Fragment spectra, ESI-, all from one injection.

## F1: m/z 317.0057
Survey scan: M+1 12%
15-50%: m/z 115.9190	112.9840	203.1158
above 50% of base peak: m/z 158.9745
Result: Likely inorganic or metal-containing ion. This scan alone may not settle the call. (p = 0.78). RT = 1618 s CE 21.5.

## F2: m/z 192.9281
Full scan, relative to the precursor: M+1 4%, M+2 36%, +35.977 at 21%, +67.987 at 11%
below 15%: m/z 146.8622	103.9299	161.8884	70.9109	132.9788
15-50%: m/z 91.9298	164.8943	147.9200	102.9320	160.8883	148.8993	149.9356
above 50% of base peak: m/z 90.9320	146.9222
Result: Likely inorganic or metal-containing ion. (p = 0.80). RT = 1624 s CE 21.5.

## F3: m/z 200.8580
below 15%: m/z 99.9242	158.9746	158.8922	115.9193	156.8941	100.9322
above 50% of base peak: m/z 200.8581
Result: Likely inorganic or metal-containing ion. (p = 0.80). RT = 1616 s CE 21.5.

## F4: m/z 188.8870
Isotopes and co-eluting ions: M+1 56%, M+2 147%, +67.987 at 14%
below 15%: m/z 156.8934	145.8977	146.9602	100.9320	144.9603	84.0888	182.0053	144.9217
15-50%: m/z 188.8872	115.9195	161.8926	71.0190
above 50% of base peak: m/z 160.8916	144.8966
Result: Likely inorganic or metal-containing ion. (p = 0.80). RT = 1623 s CE 21.5.

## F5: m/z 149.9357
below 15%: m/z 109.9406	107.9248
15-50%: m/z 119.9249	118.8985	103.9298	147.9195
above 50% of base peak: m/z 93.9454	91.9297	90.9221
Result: Likely inorganic or metal-containing ion. (p = 0.80). RT = 1613 s CE 21.5.

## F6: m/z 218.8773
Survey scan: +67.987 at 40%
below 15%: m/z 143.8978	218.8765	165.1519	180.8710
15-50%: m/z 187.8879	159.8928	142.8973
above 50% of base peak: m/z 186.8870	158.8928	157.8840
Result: Likely inorganic or metal-containing ion. (p = 0.80). RT = 1622 s CE 21.5.

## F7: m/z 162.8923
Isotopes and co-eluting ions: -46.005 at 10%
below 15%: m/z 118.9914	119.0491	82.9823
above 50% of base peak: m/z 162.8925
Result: Likely inorganic or metal-containing ion. This scan alone may not settle the call. (p = 0.78). RT = 1623 s CE 21.5.

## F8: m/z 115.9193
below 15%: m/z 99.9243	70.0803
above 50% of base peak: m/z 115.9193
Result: Likely inorganic or metal-containing ion. This scan alone may not settle the call. (p = 0.78). RT = 1618 s CE 21.5.

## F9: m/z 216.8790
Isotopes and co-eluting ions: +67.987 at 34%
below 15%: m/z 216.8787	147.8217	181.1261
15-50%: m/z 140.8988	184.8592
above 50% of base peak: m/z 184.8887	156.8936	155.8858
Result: Likely inorganic or metal-containing ion. (p = 0.80). RT = 1622 s CE 21.5.

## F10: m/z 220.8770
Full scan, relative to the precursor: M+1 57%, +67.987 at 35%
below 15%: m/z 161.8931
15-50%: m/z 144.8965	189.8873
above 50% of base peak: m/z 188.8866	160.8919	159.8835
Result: Likely inorganic or metal-containing ion. (p = 0.80). RT = 1622 s CE 21.5.

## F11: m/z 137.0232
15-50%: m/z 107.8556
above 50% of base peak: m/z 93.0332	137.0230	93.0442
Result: Likely inorganic or metal-containing ion. This scan alone may not settle the call. (p = 0.78) The spectrum may be mixed. RT = 1619 s CE 21.5.

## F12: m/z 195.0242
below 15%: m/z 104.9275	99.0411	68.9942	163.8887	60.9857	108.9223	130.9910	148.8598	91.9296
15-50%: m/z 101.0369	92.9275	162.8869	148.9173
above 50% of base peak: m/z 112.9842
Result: Likely inorganic or metal-containing ion. (p = 0.80) The spectrum may be mixed. RT = 1622 s CE 21.5.

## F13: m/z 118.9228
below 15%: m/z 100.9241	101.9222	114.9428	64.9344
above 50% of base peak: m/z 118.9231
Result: Likely inorganic or metal-containing ion. (p = 0.65) The spectrum may be mixed. RT = 1616 s CE 21.5.

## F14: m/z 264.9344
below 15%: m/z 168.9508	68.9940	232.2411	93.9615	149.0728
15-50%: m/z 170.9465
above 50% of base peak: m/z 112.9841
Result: Likely inorganic or metal-containing ion. (p = 0.80). RT = 1623 s CE 21.5.

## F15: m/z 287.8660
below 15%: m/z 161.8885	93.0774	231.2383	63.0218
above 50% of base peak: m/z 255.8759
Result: Likely inorganic or metal-containing ion. This scan alone may not settle the call. (p = 0.78). RT = 1617 s CE 21.5.

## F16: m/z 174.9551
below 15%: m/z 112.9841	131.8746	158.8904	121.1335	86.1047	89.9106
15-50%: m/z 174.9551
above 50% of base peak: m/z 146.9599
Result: Likely inorganic or metal-containing ion. (p = 0.80). RT = 1615 s CE 21.5.

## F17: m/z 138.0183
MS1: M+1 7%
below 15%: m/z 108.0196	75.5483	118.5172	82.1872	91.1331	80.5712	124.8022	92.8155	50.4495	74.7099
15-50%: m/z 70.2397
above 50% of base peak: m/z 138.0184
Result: Likely inorganic or metal-containing ion. This scan alone may not settle the call. (p = 0.78). RT = 1616 s CE 21.5.

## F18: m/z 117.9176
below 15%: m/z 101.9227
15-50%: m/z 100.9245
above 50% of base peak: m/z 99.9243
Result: Likely inorganic or metal-containing ion. This scan alone may not settle the call. (p = 0.78) The spectrum may be mixed. RT = 1616 s CE 21.5.

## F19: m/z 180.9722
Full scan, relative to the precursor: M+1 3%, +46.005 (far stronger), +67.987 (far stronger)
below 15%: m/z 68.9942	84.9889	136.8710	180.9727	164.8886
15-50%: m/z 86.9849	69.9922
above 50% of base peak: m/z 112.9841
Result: Likely inorganic or metal-containing ion. (p = 0.80). RT = 1621 s CE 21.5.

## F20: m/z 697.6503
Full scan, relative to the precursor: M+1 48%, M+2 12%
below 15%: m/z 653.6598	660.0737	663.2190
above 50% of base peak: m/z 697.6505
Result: Ion formula probably C47H85O3-. (p = 0.81). RT = 1624 s CE 21.5.
Peak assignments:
  653.6598: C46H85O- (loss of CO2)
  697.6505: C47H85O3- (precursor)

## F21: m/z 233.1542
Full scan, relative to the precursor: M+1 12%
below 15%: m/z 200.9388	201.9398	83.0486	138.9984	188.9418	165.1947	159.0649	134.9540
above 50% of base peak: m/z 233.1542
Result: Likely inorganic or metal-containing ion. This scan alone may not settle the call. (p = 0.78). RT = 1615 s CE 21.5.

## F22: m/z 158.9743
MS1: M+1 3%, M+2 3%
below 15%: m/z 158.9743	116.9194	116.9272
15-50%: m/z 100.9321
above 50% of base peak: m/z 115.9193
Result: Likely inorganic or metal-containing ion. (p = 0.80). RT = 1617 s CE 21.5.

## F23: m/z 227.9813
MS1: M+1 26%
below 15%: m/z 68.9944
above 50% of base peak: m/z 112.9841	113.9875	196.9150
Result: Likely inorganic or metal-containing ion. (p = 0.80). RT = 1616 s CE 21.5.

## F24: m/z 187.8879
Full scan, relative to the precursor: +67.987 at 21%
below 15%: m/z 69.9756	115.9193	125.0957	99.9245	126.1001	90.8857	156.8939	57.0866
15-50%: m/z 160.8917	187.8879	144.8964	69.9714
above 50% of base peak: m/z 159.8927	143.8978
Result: Likely inorganic or metal-containing ion. (p = 0.80). RT = 1623 s CE 21.5.

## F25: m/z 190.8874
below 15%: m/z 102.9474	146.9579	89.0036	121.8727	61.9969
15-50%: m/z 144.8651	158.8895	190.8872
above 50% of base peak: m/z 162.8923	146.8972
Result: Likely inorganic or metal-containing ion. (p = 0.80) The spectrum may be mixed. RT = 1616 s CE 21.5.

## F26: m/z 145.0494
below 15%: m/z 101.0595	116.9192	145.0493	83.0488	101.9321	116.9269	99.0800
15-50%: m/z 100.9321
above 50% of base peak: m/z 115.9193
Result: Likely inorganic or metal-containing ion. (p = 0.80) The spectrum may be mixed. RT = 1615 s CE 21.5.

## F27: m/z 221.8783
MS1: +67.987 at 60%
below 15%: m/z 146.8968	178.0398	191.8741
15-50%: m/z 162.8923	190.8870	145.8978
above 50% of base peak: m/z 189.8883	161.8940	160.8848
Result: Likely inorganic or metal-containing ion. (p = 0.80). RT = 1614 s CE 21.5.

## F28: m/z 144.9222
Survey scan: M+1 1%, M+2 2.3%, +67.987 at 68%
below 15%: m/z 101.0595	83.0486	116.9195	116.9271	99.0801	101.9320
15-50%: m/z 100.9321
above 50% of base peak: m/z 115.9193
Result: Likely inorganic or metal-containing ion. (p = 0.80). RT = 1619 s CE 21.5.

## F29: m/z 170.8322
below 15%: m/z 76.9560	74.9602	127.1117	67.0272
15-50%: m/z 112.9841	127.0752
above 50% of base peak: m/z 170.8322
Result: Likely inorganic or metal-containing ion. (p = 0.80) The spectrum may be mixed. RT = 1623 s CE 21.5.

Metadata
Species: Solanum lycopersicum
Mass spectrometer: Thermo Q Exactive Plus Orbitrap
Preparation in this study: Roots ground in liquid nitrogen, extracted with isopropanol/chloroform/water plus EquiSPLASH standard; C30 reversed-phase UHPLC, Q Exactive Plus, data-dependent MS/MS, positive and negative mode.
Strain: Moneymaker
Method: C30 reversed phase, negative mode
Treatment: hypoxia (48 h waterlogging)
Extract: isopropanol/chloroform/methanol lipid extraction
Material: roots
Title: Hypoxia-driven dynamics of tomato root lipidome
